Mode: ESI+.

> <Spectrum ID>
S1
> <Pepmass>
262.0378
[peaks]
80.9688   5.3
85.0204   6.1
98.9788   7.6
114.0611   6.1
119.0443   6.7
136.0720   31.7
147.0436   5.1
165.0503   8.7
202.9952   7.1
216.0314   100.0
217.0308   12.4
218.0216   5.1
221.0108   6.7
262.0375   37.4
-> Likely formula C9H11NO6S ([M+H]+, ion C9H12NO6S+). This scan alone may not settle the call. Retention time: 23 s.
Assigned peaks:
216.0314: C8H10NO4S+ (loss of CH2O2)
221.0108: C7H9O6S+ (loss of C2H3N)
262.0375: C9H12NO6S+ precursor
Candidates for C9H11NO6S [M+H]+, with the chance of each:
tyrosine O-sulfate, NC(Cc1ccc(OS(=O)(=O)O)cc1)C(=O)O: 0.35
2-amino-3-(2-sulfooxyphenyl)propanoic acid, NC(Cc1ccccc1OS(=O)(=O)O)C(=O)O: 0.09
N-sulfotyrosine, O=C(O)C(Cc1ccc(O)cc1)NS(=O)(=O)O: 0.03
other: 0.53

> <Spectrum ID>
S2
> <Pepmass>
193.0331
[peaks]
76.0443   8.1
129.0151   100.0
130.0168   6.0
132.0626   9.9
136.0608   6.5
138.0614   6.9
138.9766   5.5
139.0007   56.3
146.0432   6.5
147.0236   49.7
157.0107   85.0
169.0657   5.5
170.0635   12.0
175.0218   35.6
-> Ion formula C6H9O7+; adduct and structure open. This scan alone may not settle the call. Retention time: 19 s.

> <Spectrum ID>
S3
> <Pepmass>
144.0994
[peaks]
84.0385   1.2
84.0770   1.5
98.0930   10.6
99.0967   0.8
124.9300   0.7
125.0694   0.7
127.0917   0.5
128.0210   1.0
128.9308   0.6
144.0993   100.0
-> Mass differences fit CH2O2 to 98.0930, C2H4O2 to 84.0770. Formula: undetermined. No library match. Retention time: 16 s.

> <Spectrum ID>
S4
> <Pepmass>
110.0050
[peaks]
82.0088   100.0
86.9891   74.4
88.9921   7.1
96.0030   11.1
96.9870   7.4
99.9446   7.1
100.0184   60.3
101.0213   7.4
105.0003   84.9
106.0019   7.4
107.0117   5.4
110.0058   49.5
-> Tentative composition C5H4NS+. Another ion of the same compound would help confirm this. Some main peaks are unassigned, so the spectrum may be mixed. Retention time: 12 s.

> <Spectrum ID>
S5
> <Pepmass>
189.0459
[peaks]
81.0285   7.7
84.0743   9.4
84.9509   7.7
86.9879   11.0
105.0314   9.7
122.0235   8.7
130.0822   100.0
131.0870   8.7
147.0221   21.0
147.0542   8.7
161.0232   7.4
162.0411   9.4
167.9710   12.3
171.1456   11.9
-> Probably not a sample metabolite as such: magnesium adduct ion, MgC3H9N4O4+. This scan alone may not settle the call. Retention time: 12 s.

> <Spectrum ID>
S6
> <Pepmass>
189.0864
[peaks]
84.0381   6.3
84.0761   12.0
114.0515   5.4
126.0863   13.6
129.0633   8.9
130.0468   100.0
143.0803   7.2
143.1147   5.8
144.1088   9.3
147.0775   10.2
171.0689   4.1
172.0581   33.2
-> Ion formula C7H13N2O4+; adduct and structure open. This scan alone may not settle the call. Retention time: 18 s.

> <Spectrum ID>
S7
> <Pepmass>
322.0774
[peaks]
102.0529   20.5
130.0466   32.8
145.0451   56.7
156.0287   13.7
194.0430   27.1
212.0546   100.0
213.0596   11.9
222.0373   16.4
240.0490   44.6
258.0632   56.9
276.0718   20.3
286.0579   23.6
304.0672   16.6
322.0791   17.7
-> Likely formula C11H15NO10 ([M+H]+, ion C11H16NO10+). Retention time: 21 s.
Assigned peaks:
102.0529: C4H8NO2+
156.0287: C6H6NO4+ (loss of C5H10O6)
194.0430: C9H8NO4+ (loss of C2H8O6)
212.0546: C9H10NO5+ (loss of C2H6O5)
222.0373: C10H8NO5+ (loss of CH8O5)
240.0490: C10H10NO6+ (loss of CH6O4)
276.0718: C10H14NO8+ (loss of CH2O2)
304.0672: C11H14NO9+ (loss of H2O)
322.0791: C11H16NO10+ precursor
Candidates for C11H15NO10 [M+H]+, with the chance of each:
O=C(O)CCC(NC(=O)CC(O)(CC(=O)O)C(=O)O)C(=O)O: 0.14
O=C(O)CCC(NC(CC(C(=O)O)C(=O)O)C(=O)O)C(=O)O (in silico): 0.05
other: 0.81

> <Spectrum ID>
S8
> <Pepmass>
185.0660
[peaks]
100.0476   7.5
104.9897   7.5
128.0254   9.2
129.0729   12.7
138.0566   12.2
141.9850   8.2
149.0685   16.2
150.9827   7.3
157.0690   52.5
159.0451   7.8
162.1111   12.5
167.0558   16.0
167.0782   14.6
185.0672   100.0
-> Ion formula C6H9N4O3+; adduct and structure open. This scan alone may not settle the call. Retention time: 23 s.

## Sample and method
Source: Homo sapiens
Instrument: maXis
Sample: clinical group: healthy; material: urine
Title: DrugMetabolism
Tags: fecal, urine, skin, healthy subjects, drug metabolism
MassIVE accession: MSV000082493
